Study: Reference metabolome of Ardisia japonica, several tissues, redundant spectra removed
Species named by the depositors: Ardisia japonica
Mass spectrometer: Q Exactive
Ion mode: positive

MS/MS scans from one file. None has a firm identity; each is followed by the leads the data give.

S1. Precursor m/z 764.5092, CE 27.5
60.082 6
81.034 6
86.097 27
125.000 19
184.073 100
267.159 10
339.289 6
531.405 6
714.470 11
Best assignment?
Ion C39H75NO11P+, likely [M+H]+ of C39H74NO11P; structure open.
Peak assignments: 714.470 C38H69NO9P+ (loss of CH6O2); 339.289 C21H39O3+; 267.159 C15H23O4+; 184.073 C5H15NO4P+; 125.000 C2H6O4P+; 86.097 C5H12N+; 81.034 C5H5O+; 60.082 C3H10N+
Structure candidates for C39H74NO11P [M+H]+, most likely first: CCCCCCCOC(=O)CCCCCCC(=O)CCC(COP(=O)([O-])OCC[N+](C)(C)C)OC(=O)CCCCCCC(=O)OCCCCCCC (0.48); something else (0.52)

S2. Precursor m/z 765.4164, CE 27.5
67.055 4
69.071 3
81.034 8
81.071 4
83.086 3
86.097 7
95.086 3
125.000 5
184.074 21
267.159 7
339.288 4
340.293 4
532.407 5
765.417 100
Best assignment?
No annotation.

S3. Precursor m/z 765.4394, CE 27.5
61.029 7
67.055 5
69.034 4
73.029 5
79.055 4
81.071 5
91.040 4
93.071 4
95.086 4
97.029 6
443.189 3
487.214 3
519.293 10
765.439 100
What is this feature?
Low-mass fragments fit 97.029 C5H5O2+, 95.086 C7H11+, 91.040 C3H7O3+, 79.055 C6H7+.

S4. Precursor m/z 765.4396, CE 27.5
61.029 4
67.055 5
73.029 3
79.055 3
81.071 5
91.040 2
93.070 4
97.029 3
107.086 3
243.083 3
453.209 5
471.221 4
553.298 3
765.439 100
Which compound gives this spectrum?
Low-mass fragments fit 107.086 C8H11+, 97.029 C5H5O2+, 93.070 C7H9+.

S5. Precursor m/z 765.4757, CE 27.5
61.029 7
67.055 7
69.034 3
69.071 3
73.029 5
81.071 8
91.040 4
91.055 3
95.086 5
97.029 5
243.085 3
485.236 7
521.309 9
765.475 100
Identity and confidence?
Low-mass fragments fit 97.029 C5H5O2+, 95.086 C7H11+.

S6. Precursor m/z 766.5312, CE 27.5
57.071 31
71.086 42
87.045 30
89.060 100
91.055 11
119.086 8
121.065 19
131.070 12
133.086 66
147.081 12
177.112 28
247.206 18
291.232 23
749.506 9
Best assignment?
[M+NH4]+ of C39H72O13; a weak lead is CCCCCCCCCc1ccc(OCCOCCOCCOCCOCCOCCOCCOCCOCCOCCOCCOCCO)cc1 or something close to it.
Peak assignments: 749.506 C39H73O13+ (loss of NH3); 291.232 C19H31O2+; 247.206 C17H27O+; 177.112 C8H17O4+; 147.081 C10H11O+; 133.086 C6H13O3+; 131.070 C6H11O3+; 121.065 C8H9O+; 119.086 C9H11+; 91.055 C7H7+; 89.060 C4H9O2+; 87.045 C4H7O2+; 71.086 C5H11+; 57.071 C4H9+
Structure candidates for C39H72O13 [M+NH4]+, most likely first: CCCCCCCCCc1ccc(OCCOCCOCCOCCOCCOCCOCCOCCOCCOCCOCCOCCO)cc1 (0.33); CCCCCCC(C)(C)c1ccc(OCCOCCOCCOCCOCCOCCOCCOCCOCCOCCOCCOCCO)cc1 (0.04); something else (0.63)

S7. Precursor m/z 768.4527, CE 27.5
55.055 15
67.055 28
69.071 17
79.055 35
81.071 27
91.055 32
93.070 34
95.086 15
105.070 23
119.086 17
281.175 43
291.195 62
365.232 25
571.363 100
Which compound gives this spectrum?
Ion C40H66NO13+, likely [M+NH4]+ of C40H62O13; structure open.
Peak assignments: 571.363 C34H51O7+ (loss of C6H15NO6); 365.232 C21H33O5+; 291.195 C18H27O3+; 281.175 C16H25O4+; 119.086 C9H11+; 105.070 C8H9+; 95.086 C7H11+; 93.070 C7H9+; 91.055 C7H7+; 81.071 C6H9+; 79.055 C6H7+; 69.071 C5H9+; 67.055 C5H7+; 55.055 C4H7+

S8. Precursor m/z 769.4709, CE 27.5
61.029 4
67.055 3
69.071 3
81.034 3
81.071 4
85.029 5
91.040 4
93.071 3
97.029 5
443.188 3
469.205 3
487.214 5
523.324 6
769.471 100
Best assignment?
Low-mass fragments fit 97.029 C5H5O2+, 91.040 C3H7O3+.

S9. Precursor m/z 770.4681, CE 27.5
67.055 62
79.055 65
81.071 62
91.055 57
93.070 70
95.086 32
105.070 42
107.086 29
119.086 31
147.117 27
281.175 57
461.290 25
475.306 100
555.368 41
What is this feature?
Low-mass fragments fit 147.117 C11H15+, 119.086 C9H11+, 107.086 C8H11+, 105.070 C8H9+, 95.086 C7H11+, 93.070 C7H9+, 91.055 C7H7+.

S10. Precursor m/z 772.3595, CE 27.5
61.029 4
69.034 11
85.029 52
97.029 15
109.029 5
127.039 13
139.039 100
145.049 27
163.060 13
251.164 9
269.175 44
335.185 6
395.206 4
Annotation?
Ion formula probably C33H58NO19+.
Peak assignments: 395.206 C21H31O7+; 335.185 C19H27O5+; 269.175 C15H25O4+; 251.164 C15H23O3+; 163.060 C6H11O5+; 145.049 C6H9O4+; 139.039 C7H7O3+; 127.039 C6H7O3+; 109.029 C6H5O2+; 97.029 C5H5O2+; 85.029 C4H5O2+; 69.034 C4H5O+; 61.029 C2H5O2+

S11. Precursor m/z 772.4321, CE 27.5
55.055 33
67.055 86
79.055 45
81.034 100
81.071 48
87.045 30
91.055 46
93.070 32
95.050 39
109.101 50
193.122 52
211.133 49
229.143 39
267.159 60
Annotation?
Low-mass fragments fit 109.101 C8H13+, 95.050 C6H7O+, 93.070 C7H9+, 91.055 C7H7+, 87.045 C4H7O2+.

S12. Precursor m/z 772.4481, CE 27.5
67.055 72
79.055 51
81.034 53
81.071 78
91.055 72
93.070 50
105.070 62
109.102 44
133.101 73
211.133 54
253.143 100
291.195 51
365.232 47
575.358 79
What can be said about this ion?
Ion C39H66NO14+, likely [M+NH4]+ of C39H62O14; structure open.
Peak assignments: 575.358 C33H51O8+ (loss of C6H15NO6); 365.232 C21H33O5+; 291.195 C18H27O3+; 253.143 C14H21O4+; 211.133 C12H19O3+; 133.101 C10H13+; 109.102 C8H13+; 105.070 C8H9+; 93.070 C7H9+; 91.055 C7H7+; 81.071 C6H9+; 81.034 C5H5O+; 79.055 C6H7+; 67.055 C5H7+

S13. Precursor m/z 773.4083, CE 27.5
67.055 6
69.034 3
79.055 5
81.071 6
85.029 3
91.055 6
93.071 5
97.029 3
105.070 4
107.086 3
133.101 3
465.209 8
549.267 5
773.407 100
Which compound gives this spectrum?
Ion formula probably C40H62NaO13+.
Peak assignments: 773.407 C40H62NaO13+ (precursor); 549.267 C27H42NaO10+; 465.209 C22H34NaO9+; 133.101 C10H13+; 107.086 C8H11+; 105.070 C8H9+; 97.029 C5H5O2+; 93.071 C7H9+; 91.055 C7H7+; 85.029 C4H5O2+; 81.071 C6H9+; 79.055 C6H7+; 69.034 C4H5O+; 67.055 C5H7+
Structure candidates for C40H62O13 [M+Na]+, most likely first: C=C1CC2CCC(O)C=CC(O)C3OC4CCC(CC(=O)CC5C(CC6OC(CCC1O2)CC(C)C6=C)OC(CC(O)CO)C5OC)OC4C(O)C3O (0.18); C=C1CC2CCC(=O)CC3OC4C(O)CC(CCC(O)CC(=O)CC5C(CC6OC(CCC1O2)CC(C)C6=C)OC(CC(O)CO)C5OC)OC4C3O (0.06); something else (0.76)

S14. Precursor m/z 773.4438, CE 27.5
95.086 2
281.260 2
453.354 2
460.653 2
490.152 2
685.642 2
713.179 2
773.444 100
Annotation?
Ion formula probably C41H66NaO12+.

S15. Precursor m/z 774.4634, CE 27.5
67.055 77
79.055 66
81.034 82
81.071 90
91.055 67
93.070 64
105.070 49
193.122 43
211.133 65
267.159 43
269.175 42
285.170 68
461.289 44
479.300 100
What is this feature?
Ion C39H68NO14+, likely [M+NH4]+ of C39H64O14; structure open.
Peak assignments: 479.300 C27H43O7+; 461.289 C27H41O6+; 285.170 C15H25O5+; 269.175 C15H25O4+; 267.159 C15H23O4+; 211.133 C12H19O3+; 193.122 C12H17O2+; 105.070 C8H9+; 93.070 C7H9+; 91.055 C7H7+; 81.071 C6H9+; 81.034 C5H5O+; 79.055 C6H7+; 67.055 C5H7+

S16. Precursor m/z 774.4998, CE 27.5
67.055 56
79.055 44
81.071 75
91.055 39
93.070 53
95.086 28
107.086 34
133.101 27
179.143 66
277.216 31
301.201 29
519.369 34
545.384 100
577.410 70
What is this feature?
Low-mass fragments fit 133.101 C10H13+, 107.086 C8H11+, 95.086 C7H11+, 93.070 C7H9+.

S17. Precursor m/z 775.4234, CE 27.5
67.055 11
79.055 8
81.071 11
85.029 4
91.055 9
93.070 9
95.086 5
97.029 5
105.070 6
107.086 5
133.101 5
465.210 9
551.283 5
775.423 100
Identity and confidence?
Low-mass fragments fit 133.101 C10H13+, 107.086 C8H11+, 105.070 C8H9+, 97.029 C5H5O2+, 95.086 C7H11+, 93.070 C7H9+, 91.055 C7H7+, 85.029 C4H5O2+.

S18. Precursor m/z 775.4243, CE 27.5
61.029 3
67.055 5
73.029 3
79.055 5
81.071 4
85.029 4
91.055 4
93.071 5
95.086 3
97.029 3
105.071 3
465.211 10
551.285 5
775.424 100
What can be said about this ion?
Ion C40H64NaO13+, likely [M+Na]+ of C40H64O13; structure open.
Peak assignments: 775.424 C40H64NaO13+ (precursor); 551.285 C29H43O10+; 105.071 C8H9+; 97.029 C5H5O2+; 95.086 C7H11+; 93.071 C7H9+; 91.055 C7H7+; 85.029 C4H5O2+; 81.071 C6H9+; 79.055 C6H7+; 73.029 C3H5O2+; 67.055 C5H7+; 61.029 C2H5O2+

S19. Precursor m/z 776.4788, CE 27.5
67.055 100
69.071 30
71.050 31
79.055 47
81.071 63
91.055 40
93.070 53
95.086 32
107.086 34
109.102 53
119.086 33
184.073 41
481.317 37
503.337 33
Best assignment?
Low-mass fragments fit 119.086 C9H11+, 109.102 C8H13+, 107.086 C8H11+, 95.086 C7H11+, 93.070 C7H9+, 91.055 C7H7+.

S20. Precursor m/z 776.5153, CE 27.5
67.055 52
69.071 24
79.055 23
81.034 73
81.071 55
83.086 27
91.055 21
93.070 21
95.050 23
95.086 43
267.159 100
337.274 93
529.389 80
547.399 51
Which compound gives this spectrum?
Low-mass fragments fit 95.086 C7H11+, 95.050 C6H7O+, 93.070 C7H9+, 91.055 C7H7+.

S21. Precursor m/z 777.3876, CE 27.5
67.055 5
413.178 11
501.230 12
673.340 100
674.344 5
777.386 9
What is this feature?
Ion formula probably C35H62NaO17+.
Peak assignments: 777.386 C35H62NaO17+ (precursor); 673.340 C31H54NaO14+ (loss of C4H8O3); 501.230 C22H38NaO11+; 413.178 C18H30NaO9+; 67.055 C5H7+

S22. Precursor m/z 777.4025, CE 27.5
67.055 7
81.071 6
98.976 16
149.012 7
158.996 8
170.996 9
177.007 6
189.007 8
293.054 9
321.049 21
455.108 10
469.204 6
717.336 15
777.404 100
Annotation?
Unknown.

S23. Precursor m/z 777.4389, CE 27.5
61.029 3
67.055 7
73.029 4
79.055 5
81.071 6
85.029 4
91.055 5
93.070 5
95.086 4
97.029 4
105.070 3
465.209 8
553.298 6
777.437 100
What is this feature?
Ion formula probably C40H66NaO13+. The call may need more than this one scan.
Peak assignments: 777.437 C40H66NaO13+ (precursor); 553.298 C27H46NaO10+; 465.209 C22H34NaO9+; 105.070 C8H9+; 97.029 C5H5O2+; 95.086 C7H11+; 93.070 C7H9+; 91.055 C7H7+; 85.029 C4H5O2+; 81.071 C6H9+; 79.055 C6H7+; 73.029 C3H5O2+; 67.055 C5H7+; 61.029 C2H5O2+

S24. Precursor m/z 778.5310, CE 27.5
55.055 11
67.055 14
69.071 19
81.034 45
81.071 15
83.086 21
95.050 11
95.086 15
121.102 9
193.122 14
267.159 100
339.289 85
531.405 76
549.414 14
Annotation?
Low-mass fragments fit 121.102 C9H13+, 95.086 C7H11+, 95.050 C6H7O+.

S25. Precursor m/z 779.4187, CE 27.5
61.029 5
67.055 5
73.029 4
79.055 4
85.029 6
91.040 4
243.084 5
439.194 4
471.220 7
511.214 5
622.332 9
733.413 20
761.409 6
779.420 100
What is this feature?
Mass differences fit H2O to 761.409, CH2O2 to 733.413. Low-mass fragments fit 91.040 C3H7O3+.

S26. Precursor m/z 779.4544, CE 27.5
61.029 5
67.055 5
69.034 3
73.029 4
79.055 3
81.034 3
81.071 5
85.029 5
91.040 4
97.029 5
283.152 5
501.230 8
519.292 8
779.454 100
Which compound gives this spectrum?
Ion C40H68NaO13+, likely [M+Na]+ of C40H68O13; structure open.
Peak assignments: 779.454 C40H68NaO13+ (precursor); 519.292 C27H44NaO8+; 501.230 C22H38NaO11+; 283.152 C13H24NaO5+; 97.029 C5H5O2+; 91.040 C3H7O3+; 85.029 C4H5O2+; 81.071 C6H9+; 81.034 C5H5O+; 79.055 C6H7+; 73.029 C3H5O2+; 69.034 C4H5O+; 67.055 C5H7+; 61.029 C2H5O2+

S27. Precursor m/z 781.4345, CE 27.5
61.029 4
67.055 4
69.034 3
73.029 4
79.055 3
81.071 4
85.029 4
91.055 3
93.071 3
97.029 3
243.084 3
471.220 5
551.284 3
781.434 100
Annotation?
Ion C39H66NaO14+, likely [M+Na]+ of C39H66O14; structure open.
Peak assignments: 781.434 C39H66NaO14+ (precursor); 471.220 C21H36NaO10+; 243.084 C9H16NaO6+; 97.029 C5H5O2+; 93.071 C7H9+; 91.055 C7H7+; 85.029 C4H5O2+; 81.071 C6H9+; 79.055 C6H7+; 73.029 C3H5O2+; 69.034 C4H5O+; 67.055 C5H7+; 61.029 C2H5O2+

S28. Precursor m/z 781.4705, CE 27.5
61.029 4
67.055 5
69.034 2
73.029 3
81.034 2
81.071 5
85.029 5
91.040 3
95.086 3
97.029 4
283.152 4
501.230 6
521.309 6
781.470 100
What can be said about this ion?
Ion formula probably C40H70NaO13+.
Peak assignments: 781.470 C40H70NaO13+ (precursor); 521.309 C27H46NaO8+; 501.230 C22H38NaO11+; 283.152 C13H24NaO5+; 97.029 C5H5O2+; 95.086 C7H11+; 91.040 C3H7O3+; 85.029 C4H5O2+; 81.071 C6H9+; 81.034 C5H5O+; 73.029 C3H5O2+; 69.034 C4H5O+; 67.055 C5H7+; 61.029 C2H5O2+

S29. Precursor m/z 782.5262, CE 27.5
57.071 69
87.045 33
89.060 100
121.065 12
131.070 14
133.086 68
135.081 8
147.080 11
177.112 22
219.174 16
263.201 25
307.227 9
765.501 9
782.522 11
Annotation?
Ion C39H76NO14+, likely [M+NH4]+ of C39H72O14; structure open.
Peak assignments: 782.522 C39H76NO14+ (precursor); 765.501 C39H73O14+ (loss of NH3); 307.227 C19H31O3+; 263.201 C17H27O2+; 219.174 C15H23O+; 177.112 C8H17O4+; 147.080 C10H11O+; 135.081 C9H11O+; 133.086 C6H13O3+; 131.070 C6H11O3+; 121.065 C8H9O+; 89.060 C4H9O2+; 87.045 C4H7O2+; 57.071 C4H9+
